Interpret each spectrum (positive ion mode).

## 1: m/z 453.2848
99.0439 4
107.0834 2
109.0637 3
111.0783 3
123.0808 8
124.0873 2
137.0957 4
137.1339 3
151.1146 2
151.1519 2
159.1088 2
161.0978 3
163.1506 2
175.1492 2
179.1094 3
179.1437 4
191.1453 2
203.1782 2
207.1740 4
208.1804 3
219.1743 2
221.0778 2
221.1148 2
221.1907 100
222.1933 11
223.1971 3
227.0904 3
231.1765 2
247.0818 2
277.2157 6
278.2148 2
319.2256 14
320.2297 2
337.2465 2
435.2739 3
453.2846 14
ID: Best ion formula, uncertain: C25H41O7+. tR 228 s.
Assigned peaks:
  453.2846 = precursor
  319.2256 = C20H31O3+
  277.2157 = C18H29O2+
  221.1907 = C15H25O+
  137.0957 = C9H13O+
  123.0808 = C8H11O+

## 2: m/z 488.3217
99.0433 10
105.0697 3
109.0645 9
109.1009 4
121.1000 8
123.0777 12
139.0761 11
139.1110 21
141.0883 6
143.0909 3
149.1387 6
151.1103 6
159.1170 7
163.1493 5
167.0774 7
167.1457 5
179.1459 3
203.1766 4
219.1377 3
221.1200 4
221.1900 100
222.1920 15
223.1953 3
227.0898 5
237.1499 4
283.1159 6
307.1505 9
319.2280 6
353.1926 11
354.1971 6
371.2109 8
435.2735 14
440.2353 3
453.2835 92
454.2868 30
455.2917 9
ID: Best ion formula, uncertain: C25H46NO8+. Another ion of the same compound would help confirm this. tR 229 s.
Assigned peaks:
  453.2835 = C25H41O7+ loss of H2O + NH3
  435.2735 = C25H39O6+ loss of 2 H2O + NH3
  227.0898 = C11H15O5+
  221.1900 = C15H25O+
  159.1170 = C12H15+
  139.1110 = C9H15O+
  139.0761 = C8H11O2+
  121.1000 = C9H13+
  109.0645 = C7H9O+
  99.0433 = C5H7O2+

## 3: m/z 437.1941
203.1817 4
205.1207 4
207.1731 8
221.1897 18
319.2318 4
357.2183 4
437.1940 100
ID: Best ion formula, uncertain: C24H30NaO6+. This scan alone may not settle the call. tR 232 s.
Assigned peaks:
  437.1940 = precursor
  221.1897 = C15H25O+
  205.1207 = C11H18NaO2+

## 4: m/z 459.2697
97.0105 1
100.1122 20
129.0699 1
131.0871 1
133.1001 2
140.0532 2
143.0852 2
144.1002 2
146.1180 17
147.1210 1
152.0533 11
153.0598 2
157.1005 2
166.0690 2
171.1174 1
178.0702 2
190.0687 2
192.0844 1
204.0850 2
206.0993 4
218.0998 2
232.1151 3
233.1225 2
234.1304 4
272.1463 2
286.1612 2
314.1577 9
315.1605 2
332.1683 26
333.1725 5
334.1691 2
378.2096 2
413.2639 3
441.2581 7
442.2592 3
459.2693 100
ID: Best ion formula, uncertain: C26H39N2O3S+. tR 240 s.
Assigned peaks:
  459.2693 = precursor
  441.2581 = C26H37N2O2S+ loss of H2O
  413.2639 = C25H37N2OS+ loss of CH2O2
  378.2096 = C21H32NO3S+ loss of C5H7N
  332.1683 = C19H26NO2S+
  314.1577 = C19H24NOS+
  286.1612 = C18H24NS+
  272.1463 = C17H22NS+
  234.1304 = C14H20NS+
  232.1151 = C14H18NS+
  218.0998 = C13H16NS+
  206.0993 = C12H16NS+
  204.0850 = C12H14NS+
  192.0844 = C11H14NS+
  190.0687 = C11H12NS+
  171.1174 = C13H15+
  166.0690 = C9H12NS+
  157.1005 = C12H13+
  152.0533 = C8H10NS+
  146.1180 = C7H16NO2+
  143.0852 = C11H11+
  140.0532 = C7H10NS+
  133.1001 = C10H13+
  129.0699 = C10H9+
  100.1122 = C6H14N+
  97.0105 = C5H5S+

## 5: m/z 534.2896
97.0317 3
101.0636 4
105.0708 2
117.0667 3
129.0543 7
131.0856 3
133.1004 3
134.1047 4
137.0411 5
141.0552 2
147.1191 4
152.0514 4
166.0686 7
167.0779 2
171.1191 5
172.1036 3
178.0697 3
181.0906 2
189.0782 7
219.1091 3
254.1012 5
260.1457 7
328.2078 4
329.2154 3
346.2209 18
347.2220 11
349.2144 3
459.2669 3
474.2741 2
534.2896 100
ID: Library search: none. Formula: undetermined. Fragments with one fitting formula: 141.0552 C7H9O3+, 133.1004 C10H13+, 131.0856 C10H11+, 105.0708 C8H9+. tR 240 s.

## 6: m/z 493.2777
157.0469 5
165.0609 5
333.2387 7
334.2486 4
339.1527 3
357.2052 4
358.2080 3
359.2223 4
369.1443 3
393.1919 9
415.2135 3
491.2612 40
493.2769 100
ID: Likely formula C25H42O8 ([M+Na]+, ion C25H42NaO8+). tR 246 s.

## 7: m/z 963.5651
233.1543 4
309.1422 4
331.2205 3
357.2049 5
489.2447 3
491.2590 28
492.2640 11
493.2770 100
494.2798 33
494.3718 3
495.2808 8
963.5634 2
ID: Best ion formula, uncertain: C50H84NaO16+. tR 246 s.

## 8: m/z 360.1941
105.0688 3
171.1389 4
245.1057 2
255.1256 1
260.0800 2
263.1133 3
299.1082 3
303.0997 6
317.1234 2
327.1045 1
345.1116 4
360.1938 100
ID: Ion formula C22H27NNaO2+; adduct and structure open. Another ion of the same compound would help confirm this. tR 249 s.

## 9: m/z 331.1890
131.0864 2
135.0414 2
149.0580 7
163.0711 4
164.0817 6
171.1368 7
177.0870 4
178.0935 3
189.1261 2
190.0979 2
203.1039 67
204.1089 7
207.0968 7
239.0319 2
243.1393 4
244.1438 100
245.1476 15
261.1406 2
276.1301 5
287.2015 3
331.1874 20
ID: Likely formula C18H28O4 ([M+Na]+, ion C18H28NaO4+). tR 257 s.
Assigned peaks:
  331.1874 = precursor
  244.1438 = C14H21NaO2+•
  203.1039 = C11H16NaO2+
  171.1368 = C10H19O2+
  149.0580 = C7H10NaO2+

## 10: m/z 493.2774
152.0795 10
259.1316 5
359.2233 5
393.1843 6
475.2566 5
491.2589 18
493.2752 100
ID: Likely formula C25H42O8 ([M+Na]+, ion C25H42NaO8+). tR 259 s.

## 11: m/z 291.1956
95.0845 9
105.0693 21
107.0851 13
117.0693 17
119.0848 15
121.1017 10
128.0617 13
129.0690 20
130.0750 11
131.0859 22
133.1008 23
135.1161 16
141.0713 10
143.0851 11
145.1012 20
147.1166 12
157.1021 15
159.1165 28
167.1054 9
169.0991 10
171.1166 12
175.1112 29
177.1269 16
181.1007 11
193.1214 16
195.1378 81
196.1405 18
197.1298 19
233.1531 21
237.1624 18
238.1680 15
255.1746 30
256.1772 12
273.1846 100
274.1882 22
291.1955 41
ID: [M+H]+ of C18H26O3; best candidate, uncertain: Ecklonialactone A, CCC1OC(=O)CCCCC=CCC=CC2C1CC1OC12. tR 259 s.
Possible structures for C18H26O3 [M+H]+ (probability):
  51% Ecklonialactone A, CCC1OC(=O)CCCCC=CCC=CC2C1CC1OC12
  10% CCC1OC2C3CC1C2C=CCC=CCCCCC(=O)O3
  4% CCC1OC2CC3OC(=O)CCCCC=CCC=CC2C31
  35% not listed
Assigned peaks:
  291.1955 = precursor
  273.1846 = C18H25O2+ loss of H2O
  255.1746 = C18H23O+ loss of 2 H2O
  237.1624 = C18H21+ loss of 3 H2O
  233.1531 = C15H21O2+ loss of C3H6O
  195.1378 = C12H19O2+ loss of C6H8O
  193.1214 = C12H17O2+ loss of C6H10O
  177.1269 = C12H17O+
  175.1112 = C12H15O+
  171.1166 = C13H15+
  167.1054 = C10H15O2+
  159.1165 = C12H15+
  157.1021 = C12H13+
  147.1166 = C11H15+
  145.1012 = C11H13+
  143.0851 = C11H11+
  135.1161 = C10H15+
  133.1008 = C10H13+
  131.0859 = C10H11+
  129.0690 = C10H9+
  128.0617 = C10H8+•
  121.1017 = C9H13+
  119.0848 = C9H11+
  117.0693 = C9H9+
  107.0851 = C8H11+
  105.0693 = C8H9+
  95.0845 = C7H11+

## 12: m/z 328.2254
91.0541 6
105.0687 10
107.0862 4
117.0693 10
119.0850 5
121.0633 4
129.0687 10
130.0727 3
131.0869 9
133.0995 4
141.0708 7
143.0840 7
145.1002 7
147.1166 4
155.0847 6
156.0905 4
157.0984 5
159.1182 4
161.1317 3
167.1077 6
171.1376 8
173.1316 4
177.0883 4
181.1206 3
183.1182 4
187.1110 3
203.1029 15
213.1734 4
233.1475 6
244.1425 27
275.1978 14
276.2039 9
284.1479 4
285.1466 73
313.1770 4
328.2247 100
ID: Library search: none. Formula: undetermined. Fragments with one fitting formula: 155.0847 C12H11+, 147.1166 C11H15+, 119.0850 C9H11+, 117.0693 C9H9+, 107.0862 C8H11+, 91.0541 C7H7+. tR 261 s.

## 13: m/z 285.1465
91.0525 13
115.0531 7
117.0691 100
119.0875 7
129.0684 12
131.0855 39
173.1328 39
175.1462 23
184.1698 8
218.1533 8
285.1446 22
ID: Best ion formula, uncertain: C16H22NaO3+. tR 263 s.
Assigned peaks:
  285.1446 = precursor
  173.1328 = C13H17+
  131.0855 = C10H11+
  117.0691 = C9H9+
  115.0531 = C9H7+

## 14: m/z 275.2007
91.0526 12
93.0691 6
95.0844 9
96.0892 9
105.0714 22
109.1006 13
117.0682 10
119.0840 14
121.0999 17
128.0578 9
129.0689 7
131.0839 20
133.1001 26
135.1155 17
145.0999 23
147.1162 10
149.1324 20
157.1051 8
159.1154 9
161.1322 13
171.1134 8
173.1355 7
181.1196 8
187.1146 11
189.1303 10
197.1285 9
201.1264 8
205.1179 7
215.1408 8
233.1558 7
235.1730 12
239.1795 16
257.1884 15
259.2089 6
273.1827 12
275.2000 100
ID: Ion formula C18H27O2+; adduct and structure open. This scan alone may not settle the call. tR 299 s.

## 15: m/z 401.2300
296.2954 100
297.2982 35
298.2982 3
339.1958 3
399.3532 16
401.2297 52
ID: Best ion formula, uncertain: C22H34NaO5+. This scan alone may not settle the call. Some main peaks are unassigned, so the spectrum may be mixed. tR 302 s.

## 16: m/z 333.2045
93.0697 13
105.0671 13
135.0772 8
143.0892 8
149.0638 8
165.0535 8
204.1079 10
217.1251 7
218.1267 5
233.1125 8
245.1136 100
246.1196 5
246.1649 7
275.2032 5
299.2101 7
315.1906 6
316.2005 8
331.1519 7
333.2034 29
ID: Likely formula C18H30O4 ([M+Na]+, ion C18H30NaO4+). This scan alone may not settle the call. tR 310 s.
Assigned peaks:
  333.2034 = precursor
  245.1136 = C13H18NaO3+ loss of C5H12O
  165.0535 = C9H9O3+
  135.0772 = C7H12NaO+
  93.0697 = C7H9+

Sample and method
Sample origin: Cyanobacteria
Acquired on: maXis
Title: Cyanobacteria Plate 32 33 34
Tags: cyanobacterial extracts
